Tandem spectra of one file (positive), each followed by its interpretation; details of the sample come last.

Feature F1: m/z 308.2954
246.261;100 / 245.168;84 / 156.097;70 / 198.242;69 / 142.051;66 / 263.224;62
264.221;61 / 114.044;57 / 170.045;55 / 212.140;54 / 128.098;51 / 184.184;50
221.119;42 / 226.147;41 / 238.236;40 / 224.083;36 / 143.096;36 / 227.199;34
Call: Ion formula probably C20H38NO+. Much of the strong signal is not assigned to this ion. RT 592 s.

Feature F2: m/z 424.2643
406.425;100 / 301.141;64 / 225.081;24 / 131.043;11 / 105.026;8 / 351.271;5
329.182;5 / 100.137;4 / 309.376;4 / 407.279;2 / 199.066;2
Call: Ion formula C30H34NO+; adduct and structure open. A better scan would help confirm this. Much of the strong signal is not assigned to this ion. RT 592 s.

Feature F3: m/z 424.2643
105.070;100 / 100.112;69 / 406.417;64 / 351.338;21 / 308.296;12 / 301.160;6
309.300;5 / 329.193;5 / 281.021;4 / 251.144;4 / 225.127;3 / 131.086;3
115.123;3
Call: Ion formula C30H34NO+; adduct and structure open. A better scan would help confirm this. Confidence 0.97. RT 592 s.
Assigned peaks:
- 105.070 = C8H9+
- 301.160 = C22H21O+

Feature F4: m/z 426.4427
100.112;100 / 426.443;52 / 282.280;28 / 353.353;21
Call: Likely formula C26H55N3O ([M+H]+, ion C26H56N3O+). Confidence 0.75. RT 590 s.
Assigned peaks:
- 100.112 = C6H14N+
- 282.280 = C18H36NO+
- 353.353 = C22H45N2O+ (loss of C4H11N)
- 426.443 = C26H56N3O+ precursor
Candidates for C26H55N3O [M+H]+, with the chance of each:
- 13% CCCCCCCCCCCCCCCC(=O)NCCN(CC)CCN(CC)CC (in silico)
- 87% not listed

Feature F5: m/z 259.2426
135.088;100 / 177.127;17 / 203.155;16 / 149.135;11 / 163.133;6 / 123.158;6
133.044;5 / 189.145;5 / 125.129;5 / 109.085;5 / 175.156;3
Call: Ion formula C19H31+; adduct and structure open. A better scan would help confirm this. Much of the strong signal is not assigned to this ion. RT 588 s.

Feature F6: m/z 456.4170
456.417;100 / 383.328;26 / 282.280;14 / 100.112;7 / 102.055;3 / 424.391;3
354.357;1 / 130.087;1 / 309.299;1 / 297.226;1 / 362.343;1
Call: Neutral losses: CH4O to 424.391. Ranked ion formulas (unconfirmed): C26H54N3O3+, score 0.60. If right, neutral C26H53N3O3, [M+H]+. Under C26H54N3O3+: main product ions: 424.391 C25H50N3O2+, 383.328 C22H43N2O3+, 282.280 C18H36NO+, 130.087 C6H12NO2+, 102.055 C4H8NO2+, 100.112 C6H14N+. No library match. RT 587 s.

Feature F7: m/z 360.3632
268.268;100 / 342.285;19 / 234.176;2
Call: Ion formula probably C25H46N+. Much of the strong signal is not assigned to this ion. RT 586 s.

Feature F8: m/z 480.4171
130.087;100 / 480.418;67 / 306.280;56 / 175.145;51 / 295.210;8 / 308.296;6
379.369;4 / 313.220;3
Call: Ranked ion formulas (unconfirmed): C28H54N3O3+, score 0.76. If right, neutral C28H53N3O3, [M+H]+. Under C28H54N3O3+: assigned ions: 308.296 C20H38NO+, 306.280 C20H36NO+, 175.145 C8H19N2O2+, 130.087 C6H12NO2+. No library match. RT 589 s.

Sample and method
Organism: Homo sapiens
Mass spectrometer: LTQ Orbitrap Velos
Treatment: SARS-CoV-2 infection (USA-WA1/2020)
Strain: HEK293T-ACE2
Material: cells
Project: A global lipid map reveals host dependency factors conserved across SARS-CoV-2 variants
